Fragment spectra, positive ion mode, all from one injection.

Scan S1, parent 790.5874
m/z 81.0700 [3] | 87.0441 [5] <C4H7O2+> | 97.0647 [5] <C6H9O+> | 99.0805 [9] <C6H11O+> | 101.0960 [7] <C6H13O+> | 115.0753 [25] <C6H11O2+> | 117.0910 [100] <C6H13O2+> | 157.1225 [6] <C9H17O2+> | 159.1381 [3] | 175.1329 [48] <C9H19O3+> | 233.1745 [13] <C12H25O4+> | 291.2167 [4] | 447.3458 [7] | 448.3508 [2]
ID: Likely CC(O)COC(C)COC(C)COC(C)COC(C)COC(C)COC(C)COC(C)COC(C)COC(C)COC(C)COC(C)COC(C)CO (C39H80O14, [M+NH4]+). (p = 0.76). Eluted at 5.1 min.
Structure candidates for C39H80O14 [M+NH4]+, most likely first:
  CC(O)COC(C)COC(C)COC(C)COC(C)COC(C)COC(C)COC(C)COC(C)COC(C)COC(C)COC(C)COC(C)CO, p=0.76
  something else, p=0.24

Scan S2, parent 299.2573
m/z 81.0700 [47] <C6H9+> | 83.0856 [31] <C6H11+> | 95.0855 [44] <C7H11+> | 97.1012 [32] <C7H13+> | 107.0855 [13] <C8H11+> | 109.1012 [27] <C8H13+> | 111.1168 [17] <C8H15+> | 123.1167 [19] <C9H15+> | 141.1272 [22] <C9H17O+> | 155.1430 [22] <C10H19O+> | 215.1068 [100] | 245.2263 [25] <C18H29+ (loss of 3 H2O)> | 257.1534 [36] | 263.2368 [20] <C18H31O+ (loss of 2 H2O)>
ID: Likely formula C18H34O3 ([M+H]+, ion C18H35O3+). (p = 0.74). Eluted at 4.8 min.

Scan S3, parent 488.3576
m/z 89.0598 [57] | 113.0596 [42] <C6H9O2+> | 119.0857 [51] <C9H11+> | 121.0646 [40] <C8H9O+> | 133.0858 [53] | 165.0920 [16] | 233.1899 [31] <C16H25O+> | 277.2158 [47] | 359.2067 [40] <C18H31O7+> | 363.3109 [43] <C20H43O5+> | 368.2849 [14] | 401.1680 [88] | 419.1783 [100] | 471.3315 [21] <C26H47O7+ (loss of NH3)>
ID: Ion formula C26H50NO7+; adduct and structure open. (p = 1.00). Eluted at 5.3 min.

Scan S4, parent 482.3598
m/z 86.0965 [10] <C5H12N+> | 91.0543 [6] <C7H7+> | 104.1070 [100] <C5H14NO+> | 124.9998 [6] <C2H6O4P+> | 184.0732 [14] <C5H15NO4P+> | 352.2042 [2] | 354.1997 [2] | 444.2663 [3] | 446.2634 [3] | 482.3590 [20] <precursor>
ID: Probably LPC O-16:0, C24H52NO6P, as [M+H]+. (p = 0.84). Eluted at 5.2 min.

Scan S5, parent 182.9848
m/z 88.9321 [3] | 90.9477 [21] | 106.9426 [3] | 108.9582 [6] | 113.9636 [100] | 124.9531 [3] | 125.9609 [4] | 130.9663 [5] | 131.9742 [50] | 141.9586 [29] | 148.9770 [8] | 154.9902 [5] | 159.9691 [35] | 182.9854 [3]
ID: Likely inorganic or metal-containing ion. (p = 0.80). Eluted at 4.6 min.

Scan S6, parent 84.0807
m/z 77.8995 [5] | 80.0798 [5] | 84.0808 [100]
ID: Tentative composition C5H10N+. This scan alone may not settle the call. Eluted at 5.2 min.

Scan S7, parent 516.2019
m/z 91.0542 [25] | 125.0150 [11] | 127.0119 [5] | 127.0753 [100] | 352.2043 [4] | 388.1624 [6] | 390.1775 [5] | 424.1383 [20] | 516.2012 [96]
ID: Small ions: 127.0753 C7H11O2+, 91.0542 C7H7+. Eluted at 5.2 min.

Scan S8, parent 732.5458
m/z 87.0440 [4] <C4H7O2+> | 97.0647 [4] <C6H9O+> | 99.0804 [9] <C6H11O+> | 101.0962 [8] <C6H13O+> | 115.0753 [26] <C6H11O2+> | 117.0910 [100] <C6H13O2+> | 157.1223 [5] <C9H17O2+> | 159.1381 [3] | 175.1327 [44] <C9H19O3+> | 184.0730 [6] | 233.1748 [13] <C12H25O4+> | 291.2154 [4] <C15H31O5+> | 447.3464 [6] | 448.3503 [3]
ID: Likely PPG (12), CC(O)COC(C)COC(C)COC(C)COC(C)COC(C)COC(C)COC(C)COC(C)COC(C)COC(C)COC(C)CO (C36H74O13, [M+NH4]+). (p = 0.89). Eluted at 4.8 min.
Structure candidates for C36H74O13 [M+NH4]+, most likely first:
  PPG (12), CC(O)COC(C)COC(C)COC(C)COC(C)COC(C)COC(C)COC(C)COC(C)COC(C)COC(C)COC(C)CO, p=0.89
  something else, p=0.11

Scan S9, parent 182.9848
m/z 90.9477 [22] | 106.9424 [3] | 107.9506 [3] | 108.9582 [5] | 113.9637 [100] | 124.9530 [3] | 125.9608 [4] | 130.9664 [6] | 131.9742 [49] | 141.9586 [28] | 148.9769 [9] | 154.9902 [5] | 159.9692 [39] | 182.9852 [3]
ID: Likely inorganic or metal-containing ion. (p = 0.80). Eluted at 5.1 min.

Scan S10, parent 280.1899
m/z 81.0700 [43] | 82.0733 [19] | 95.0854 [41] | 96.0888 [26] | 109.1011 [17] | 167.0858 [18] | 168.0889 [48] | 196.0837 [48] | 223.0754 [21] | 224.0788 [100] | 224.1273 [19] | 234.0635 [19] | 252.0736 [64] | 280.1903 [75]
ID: Tentative composition C16H26NO3+. This ion alone may not settle the call. Much of the strong signal is not assigned to this ion. Eluted at 5.1 min.

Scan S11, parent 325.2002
m/z 111.0439 [5] <C6H7O2+> | 115.0388 [3] | 153.0545 [8] <C8H9O3+> | 181.0492 [5] <C9H9O4+> | 181.1221 [3] | 191.1064 [5] <C12H15O2+> | 209.1170 [100] <C12H17O3+> | 219.1014 [3] | 237.1119 [85] <C13H17O4+ (loss of C5H12O)> | 251.1273 [3] | 269.1378 [18] <C14H21O5+ (loss of C4H8)> | 293.1740 [8] <C17H25O4+ (loss of CH4O)> | 325.2009 [4] <precursor>
ID: Likely formula C18H28O5 ([M+H]+, ion C18H29O5+). (p = 0.84). Eluted at 4.9 min.

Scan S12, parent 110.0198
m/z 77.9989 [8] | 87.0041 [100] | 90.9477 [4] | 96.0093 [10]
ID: Probably not a sample metabolite as such: magnesium adduct ion, MgC2H4N3O+. (p = 0.92). Eluted at 5.1 min.

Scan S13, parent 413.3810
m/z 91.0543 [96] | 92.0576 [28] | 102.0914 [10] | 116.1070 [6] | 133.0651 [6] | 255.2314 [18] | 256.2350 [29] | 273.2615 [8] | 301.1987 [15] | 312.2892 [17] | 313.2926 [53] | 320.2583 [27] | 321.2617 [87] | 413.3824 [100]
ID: Tentative composition C25H50NO3+. What was isolated is the M+1 isotope of that ion. Eluted at 5.2 min.

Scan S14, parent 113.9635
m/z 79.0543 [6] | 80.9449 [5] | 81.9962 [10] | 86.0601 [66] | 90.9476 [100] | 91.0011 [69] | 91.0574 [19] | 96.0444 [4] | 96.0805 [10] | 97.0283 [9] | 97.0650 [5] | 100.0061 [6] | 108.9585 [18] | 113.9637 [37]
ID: Unassigned. Eluted at 4.6 min.

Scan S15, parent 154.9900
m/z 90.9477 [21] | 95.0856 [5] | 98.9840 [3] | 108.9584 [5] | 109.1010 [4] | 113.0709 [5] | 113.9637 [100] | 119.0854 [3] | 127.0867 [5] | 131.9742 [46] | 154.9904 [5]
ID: Likely inorganic or metal-containing ion. (p = 0.80). Eluted at 5.3 min.

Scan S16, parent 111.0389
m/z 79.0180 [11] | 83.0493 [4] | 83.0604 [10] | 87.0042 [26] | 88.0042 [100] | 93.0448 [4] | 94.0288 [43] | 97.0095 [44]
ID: Not annotated. Eluted at 4.6 min.

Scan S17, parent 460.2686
m/z 91.0541 [2] | 107.0855 [6] <C8H11+> | 119.0855 [100] <C9H11+> | 129.0546 [3] | 133.0647 [22] <C9H9O+> | 135.0803 [24] <C9H11O+> | 147.0650 [2] | 281.1379 [6] <C14H18N4NaO+> | 391.1462 [2] | 415.2109 [3]
ID: [M+Na]+ of C25H35N5O2; best candidate, uncertain: N=C(N)c1ccc(OCCCC2CCN(CCCOc3ccc(C(=N)N)cc3)CC2)cc1. This scan alone may not settle the call. (p = 0.58). Eluted at 4.6 min.
Structure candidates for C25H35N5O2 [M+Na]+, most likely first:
  N=C(N)c1ccc(OCCCC2CCN(CCCOc3ccc(C(=N)N)cc3)CC2)cc1, p=0.58
  something else, p=0.42

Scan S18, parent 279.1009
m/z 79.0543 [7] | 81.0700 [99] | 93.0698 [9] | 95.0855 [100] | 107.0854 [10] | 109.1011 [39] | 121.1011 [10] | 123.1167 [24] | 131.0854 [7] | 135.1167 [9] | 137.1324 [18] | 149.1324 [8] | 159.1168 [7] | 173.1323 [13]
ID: Tentative composition C18H15O3+. Eluted at 5.1 min.

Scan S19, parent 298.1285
m/z 88.0216 [37] <C3H6NS+> | 116.0528 [100] <C5H10NS+> | 148.0248 [7] <C5H10NS2+> | 298.1287 [11] <precursor>
ID: Tentative composition C15H24NOS2+. (p = 0.51). Eluted at 5.2 min.

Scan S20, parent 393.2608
m/z 115.0366 [59] <C3H8NaO3+> | 301.2131 [22] <C18H30NaO2+ (loss of C3H8O3)> | 393.2608 [100] <precursor>
ID: Tentative composition C21H38NaO5+. (p = 0.77). Eluted at 4.8 min.

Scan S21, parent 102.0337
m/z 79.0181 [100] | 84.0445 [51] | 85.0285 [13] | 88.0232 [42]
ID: No annotation. Eluted at 5.0 min.

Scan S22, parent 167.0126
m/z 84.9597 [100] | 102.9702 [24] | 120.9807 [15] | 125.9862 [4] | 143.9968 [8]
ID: Likely inorganic or metal-containing ion. (p = 0.80). Eluted at 5.3 min.

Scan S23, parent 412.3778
m/z 81.0699 [2] | 84.0808 [4] | 85.0648 [6] <C5H9O+> | 91.0542 [93] <C7H7+> | 102.0913 [15] <C5H12NO+> | 116.1069 [5] <C6H14NO+> | 123.1168 [4] <C9H15+> | 208.1328 [3] | 255.2316 [53] <C16H31O2+> | 272.2580 [12] <C16H34NO2+> | 300.1952 [15] | 312.2890 [78] <C19H38NO2+> | 320.2580 [84] | 412.3779 [100] <precursor>
ID: Likely formula C25H49NO3 ([M+H]+, ion C25H50NO3+). This scan alone may not settle the call. (p = 0.83). Eluted at 5.2 min.
Structure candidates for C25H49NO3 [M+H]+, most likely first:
  CCCCCCCCCCCCCC(=O)OCCN1C(C)(C)CC(O)CC1(C)C (in silico), p=0.16
  something else, p=0.84

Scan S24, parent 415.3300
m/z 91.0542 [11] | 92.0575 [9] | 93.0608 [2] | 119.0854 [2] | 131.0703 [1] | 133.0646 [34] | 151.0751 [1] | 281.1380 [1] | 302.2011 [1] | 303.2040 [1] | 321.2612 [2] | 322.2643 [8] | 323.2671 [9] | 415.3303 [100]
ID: Small ions: 119.0854 C9H11+, 91.0542 C7H7+. Tentative formulas, best first: C26H43N2O2+, score 0.26. Eluted at 5.0 min.

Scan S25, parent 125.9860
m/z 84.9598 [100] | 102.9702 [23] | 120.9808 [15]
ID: Probably not a sample metabolite as such: calcium adduct ion, CaC3H4NO2+. (p = 0.65). Eluted at 5.1 min.

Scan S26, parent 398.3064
m/z 81.0700 [3] <C6H9+> | 91.0542 [28] <C7H7+> | 119.0854 [8] <C9H11+> | 120.0889 [4] | 123.1166 [5] <C9H15+> | 133.0645 [3] <C9H9O+> | 148.1120 [18] <C10H14N+> | 202.1071 [8] | 255.2316 [7] <C16H31O2+> | 298.2368 [16] | 306.2420 [8] <C19H32NO2+ (loss of C7H8)> | 312.2892 [6] | 357.1471 [11] | 398.3051 [100] <precursor>
ID: Tentative composition C26H40NO2+. (p = 0.66). Eluted at 4.9 min.

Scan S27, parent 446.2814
m/z 91.0542 [34] <C7H7+> | 267.1504 [2] <C16H24ClO+> | 354.2193 [37] <C20H33ClNO2+ (loss of C7H8)> | 446.2817 [100] <precursor>
ID: [M]+ of C27H41ClNO2; best candidate, uncertain: Strepthonium A, CC(C)(C)CC(C)(C)c1ccc(OCCOCC[N+](C)(C)Cc2ccccc2)c(Cl)c1. Class: Benzene and substituted derivatives. (p = 0.65). Eluted at 5.2 min.
Structure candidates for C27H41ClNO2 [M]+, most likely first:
  Strepthonium A, CC(C)(C)CC(C)(C)c1ccc(OCCOCC[N+](C)(C)Cc2ccccc2)c(Cl)c1, p=0.65
  something else, p=0.35

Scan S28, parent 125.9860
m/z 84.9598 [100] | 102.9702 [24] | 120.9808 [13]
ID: Probably not a sample metabolite as such: calcium adduct ion, CaC3H4NO2+. (p = 0.65). Eluted at 4.7 min.

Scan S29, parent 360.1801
m/z 86.0602 [5] <C4H8NO+> | 95.0854 [2] | 105.0334 [17] <C7H5O+> | 106.0371 [7] | 132.0656 [9] <C5H10NO3+> | 136.0759 [2] | 149.0598 [100] <C9H9O2+> | 150.0631 [73] | 266.2841 [4] | 296.2950 [2] | 312.2903 [2] | 342.3014 [8]
ID: Tentative composition C20H26NO5+. (p = 0.53). Eluted at 4.7 min.

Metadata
Organism: Homo sapiens
MS platform: Q Exactive
Preparation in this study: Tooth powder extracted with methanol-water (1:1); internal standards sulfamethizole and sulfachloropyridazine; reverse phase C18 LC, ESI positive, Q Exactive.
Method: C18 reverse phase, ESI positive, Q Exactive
Extract: methanol-water (1:1)
Material: tooth powder
Clinical group: no disease reported
Data set: phase2 1000 teeth
Tags: Teeth, Stains
